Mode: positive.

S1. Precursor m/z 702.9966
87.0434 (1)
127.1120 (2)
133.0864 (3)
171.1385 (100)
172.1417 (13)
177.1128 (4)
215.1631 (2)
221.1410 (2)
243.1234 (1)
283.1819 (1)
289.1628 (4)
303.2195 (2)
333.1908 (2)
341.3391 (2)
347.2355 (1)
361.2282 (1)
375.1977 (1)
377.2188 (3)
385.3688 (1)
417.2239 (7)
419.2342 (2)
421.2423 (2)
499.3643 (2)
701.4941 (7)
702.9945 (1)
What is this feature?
Tentative formulas, best first: C20H23BrF3O19+ (score 1.00, explains 46%). Top candidate: [M+H]+ of C20H22BrF3O19. By mass alone: 171.1385 C10H19O2+. RT = 9.2 min

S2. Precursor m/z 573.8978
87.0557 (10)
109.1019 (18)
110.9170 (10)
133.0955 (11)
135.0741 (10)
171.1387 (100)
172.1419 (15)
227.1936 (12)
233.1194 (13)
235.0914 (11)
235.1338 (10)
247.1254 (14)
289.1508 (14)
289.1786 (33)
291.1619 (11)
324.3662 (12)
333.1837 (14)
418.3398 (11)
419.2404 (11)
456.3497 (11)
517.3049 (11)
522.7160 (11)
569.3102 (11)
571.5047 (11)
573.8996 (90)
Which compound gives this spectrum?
By mass alone: 171.1387 C10H19O2+, 109.1019 C8H13+, 87.0557 C3H7N2O+. RT = 9.4 min

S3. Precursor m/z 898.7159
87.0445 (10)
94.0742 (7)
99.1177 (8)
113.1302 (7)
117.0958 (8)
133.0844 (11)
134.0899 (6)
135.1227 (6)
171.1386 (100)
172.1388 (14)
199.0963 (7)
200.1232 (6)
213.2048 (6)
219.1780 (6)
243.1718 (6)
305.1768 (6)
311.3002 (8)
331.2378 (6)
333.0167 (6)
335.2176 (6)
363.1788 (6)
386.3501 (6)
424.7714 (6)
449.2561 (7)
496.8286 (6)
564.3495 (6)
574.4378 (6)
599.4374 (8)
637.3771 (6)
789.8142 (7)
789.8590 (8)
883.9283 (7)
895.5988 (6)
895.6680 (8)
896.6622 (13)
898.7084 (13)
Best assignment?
By mass alone: 171.1386 C10H19O2+, 99.1177 C7H15+, 87.0445 C4H7O2+. RT = 9.6 min

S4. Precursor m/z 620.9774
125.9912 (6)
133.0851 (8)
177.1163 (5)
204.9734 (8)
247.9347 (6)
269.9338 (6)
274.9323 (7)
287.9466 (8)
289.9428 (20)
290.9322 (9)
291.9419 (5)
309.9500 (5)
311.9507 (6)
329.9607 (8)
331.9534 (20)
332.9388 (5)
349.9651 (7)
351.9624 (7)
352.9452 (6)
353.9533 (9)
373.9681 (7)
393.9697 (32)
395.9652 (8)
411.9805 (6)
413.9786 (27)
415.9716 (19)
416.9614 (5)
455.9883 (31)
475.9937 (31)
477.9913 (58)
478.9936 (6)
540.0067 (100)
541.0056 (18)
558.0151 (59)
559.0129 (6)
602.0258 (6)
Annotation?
Likely inorganic or metal-containing ion. RT = 4.3 min

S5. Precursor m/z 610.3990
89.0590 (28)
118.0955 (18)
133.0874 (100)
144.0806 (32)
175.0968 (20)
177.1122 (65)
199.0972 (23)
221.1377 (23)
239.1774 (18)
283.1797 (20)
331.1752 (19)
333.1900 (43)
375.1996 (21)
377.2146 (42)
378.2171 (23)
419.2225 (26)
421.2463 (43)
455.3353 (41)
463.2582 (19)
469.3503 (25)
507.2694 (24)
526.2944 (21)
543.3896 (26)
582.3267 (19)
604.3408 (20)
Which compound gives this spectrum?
By mass alone: 144.0806 C10H10N+, 89.0590 C4H9O2+. RT = 7.9 min

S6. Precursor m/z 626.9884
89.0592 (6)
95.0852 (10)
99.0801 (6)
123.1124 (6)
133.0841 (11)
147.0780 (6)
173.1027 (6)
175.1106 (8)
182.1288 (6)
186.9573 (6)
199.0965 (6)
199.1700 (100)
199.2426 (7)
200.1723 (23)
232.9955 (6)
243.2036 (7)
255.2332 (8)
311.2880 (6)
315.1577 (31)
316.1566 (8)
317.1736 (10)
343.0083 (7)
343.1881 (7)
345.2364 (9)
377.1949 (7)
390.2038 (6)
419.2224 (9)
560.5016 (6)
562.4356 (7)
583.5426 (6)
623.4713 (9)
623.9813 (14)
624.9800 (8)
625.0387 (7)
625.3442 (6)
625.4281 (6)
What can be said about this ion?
By mass alone: 173.1027 C6H13N4O2+, 95.0852 C7H11+, 89.0592 C4H9O2+. RT = 9.7 min

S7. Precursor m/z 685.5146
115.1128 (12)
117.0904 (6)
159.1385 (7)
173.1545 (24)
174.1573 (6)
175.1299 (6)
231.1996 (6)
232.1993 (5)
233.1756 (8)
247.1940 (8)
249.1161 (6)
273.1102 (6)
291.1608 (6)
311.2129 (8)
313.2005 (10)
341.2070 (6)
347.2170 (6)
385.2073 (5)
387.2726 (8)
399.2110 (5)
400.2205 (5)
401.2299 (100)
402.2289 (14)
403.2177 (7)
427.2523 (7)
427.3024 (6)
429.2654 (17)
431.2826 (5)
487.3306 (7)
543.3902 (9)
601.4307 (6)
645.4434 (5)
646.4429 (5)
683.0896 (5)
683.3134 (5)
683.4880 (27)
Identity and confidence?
Tentative formulas, best first: C41H69N2O6+ (score 0.14, explains 74%). By mass alone: 173.1545 C10H21O2+, 159.1385 C9H19O2+, 115.1128 C7H15O+. RT = 9.0 min

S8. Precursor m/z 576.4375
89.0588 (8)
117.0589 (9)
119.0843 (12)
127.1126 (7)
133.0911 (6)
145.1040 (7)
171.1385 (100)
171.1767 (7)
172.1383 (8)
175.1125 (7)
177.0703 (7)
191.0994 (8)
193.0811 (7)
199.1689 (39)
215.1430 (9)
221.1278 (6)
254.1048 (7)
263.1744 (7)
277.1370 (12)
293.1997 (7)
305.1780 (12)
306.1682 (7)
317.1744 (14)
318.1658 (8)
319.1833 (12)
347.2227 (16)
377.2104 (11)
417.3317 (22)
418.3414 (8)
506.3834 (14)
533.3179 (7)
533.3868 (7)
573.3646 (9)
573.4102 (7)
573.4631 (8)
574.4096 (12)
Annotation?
By mass alone: 171.1385 C10H19O2+, 127.1126 C8H15O+, 89.0588 C4H9O2+. RT = 8.9 min

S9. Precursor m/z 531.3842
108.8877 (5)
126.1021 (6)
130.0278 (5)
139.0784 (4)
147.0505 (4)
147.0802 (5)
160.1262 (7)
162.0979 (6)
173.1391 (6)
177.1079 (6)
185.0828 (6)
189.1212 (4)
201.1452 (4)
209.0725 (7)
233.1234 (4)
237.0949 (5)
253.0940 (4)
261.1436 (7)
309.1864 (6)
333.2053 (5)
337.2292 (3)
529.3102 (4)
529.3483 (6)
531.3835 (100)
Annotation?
Best ion formula, uncertain: C27H56NaO8+. Another ion of the same compound would help confirm this. RT = 6.9 min

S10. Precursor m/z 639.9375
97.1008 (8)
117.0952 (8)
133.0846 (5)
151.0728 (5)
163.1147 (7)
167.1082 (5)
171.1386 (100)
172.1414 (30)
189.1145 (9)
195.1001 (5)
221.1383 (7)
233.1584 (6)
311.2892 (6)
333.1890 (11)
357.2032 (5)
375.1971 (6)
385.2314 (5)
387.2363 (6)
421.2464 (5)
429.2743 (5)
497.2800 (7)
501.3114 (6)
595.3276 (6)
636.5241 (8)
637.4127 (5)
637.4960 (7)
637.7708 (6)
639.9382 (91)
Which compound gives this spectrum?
By mass alone: 171.1386 C10H19O2+, 97.1008 C7H13+. RT = 9.3 min

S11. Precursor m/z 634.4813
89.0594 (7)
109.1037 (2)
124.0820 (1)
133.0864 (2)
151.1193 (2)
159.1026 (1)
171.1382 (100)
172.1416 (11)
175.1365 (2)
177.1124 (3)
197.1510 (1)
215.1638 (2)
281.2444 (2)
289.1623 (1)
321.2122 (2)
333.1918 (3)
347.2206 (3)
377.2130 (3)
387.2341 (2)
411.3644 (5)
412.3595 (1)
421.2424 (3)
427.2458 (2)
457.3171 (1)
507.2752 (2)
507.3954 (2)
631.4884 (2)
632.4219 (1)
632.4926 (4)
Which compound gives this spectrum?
Tentative formulas, best first: C41H64NO4+ (score 0.25, explains 61%). By mass alone: 89.0594 C4H9O2+. RT = 9.3 min

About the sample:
Organism: Homo sapiens
MS platform: maXis
Run details: time: clinic visit; extract: methanol 100%; side: Right; treatment: immunosuppressant therapy after organ transplant; method: reverse phase C18, ESI positive, maXis Impact HD; clinical group: transplant recipients, chronic illness; material: face skin swab
Title: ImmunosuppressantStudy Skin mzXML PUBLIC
